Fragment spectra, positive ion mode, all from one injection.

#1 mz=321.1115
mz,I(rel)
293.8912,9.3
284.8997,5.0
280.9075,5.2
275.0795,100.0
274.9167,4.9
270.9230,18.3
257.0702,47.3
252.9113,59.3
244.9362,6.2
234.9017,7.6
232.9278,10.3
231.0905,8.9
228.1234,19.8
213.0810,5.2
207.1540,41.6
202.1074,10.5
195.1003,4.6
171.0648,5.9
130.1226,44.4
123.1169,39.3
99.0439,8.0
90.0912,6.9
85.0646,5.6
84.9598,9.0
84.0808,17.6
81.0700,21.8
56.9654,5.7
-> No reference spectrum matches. Formula: undetermined. Low-mass fragments fit 130.1226 C7H16NO+, 123.1169 C9H15+, 99.0439 C5H7O2+, 90.0912 C4H12NO+, 85.0646 C5H9O+, 84.0808 C5H10N+, 81.0700 C6H9+. Often a marker: 84.0808 (lysine or pipecolate immonium); isomers are possible. Eluted at 234 s.

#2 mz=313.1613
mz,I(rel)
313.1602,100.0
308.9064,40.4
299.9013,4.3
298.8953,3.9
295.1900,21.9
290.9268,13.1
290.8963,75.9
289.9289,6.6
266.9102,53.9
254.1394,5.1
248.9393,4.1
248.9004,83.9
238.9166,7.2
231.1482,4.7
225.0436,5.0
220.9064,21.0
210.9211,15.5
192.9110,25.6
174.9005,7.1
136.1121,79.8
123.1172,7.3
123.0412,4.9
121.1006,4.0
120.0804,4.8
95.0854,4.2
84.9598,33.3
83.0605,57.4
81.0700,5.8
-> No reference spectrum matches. Formula: undetermined. Low-mass fragments fit 123.1172 C9H15+, 120.0804 C8H10N+, 95.0854 C7H11+, 83.0605 C4H7N2+, 81.0700 C6H9+. Eluted at 235 s.

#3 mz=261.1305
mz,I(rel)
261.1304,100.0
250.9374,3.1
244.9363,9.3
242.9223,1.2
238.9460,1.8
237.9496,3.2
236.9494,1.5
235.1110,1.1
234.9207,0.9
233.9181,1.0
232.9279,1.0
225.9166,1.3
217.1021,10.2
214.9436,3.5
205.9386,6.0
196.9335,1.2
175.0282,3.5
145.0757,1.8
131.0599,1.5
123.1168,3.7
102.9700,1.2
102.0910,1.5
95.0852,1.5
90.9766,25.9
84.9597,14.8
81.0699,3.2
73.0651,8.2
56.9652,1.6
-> Ion formula C10H22NaO6+; adduct and structure open. Another ion of the same compound would help confirm this. Eluted at 233 s.

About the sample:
Instrument: Q Exactive
Study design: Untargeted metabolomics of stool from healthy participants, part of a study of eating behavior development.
Sample metadata: method: C18 RP-UHPLC, Q Exactive, positive mode; run type: blank
Data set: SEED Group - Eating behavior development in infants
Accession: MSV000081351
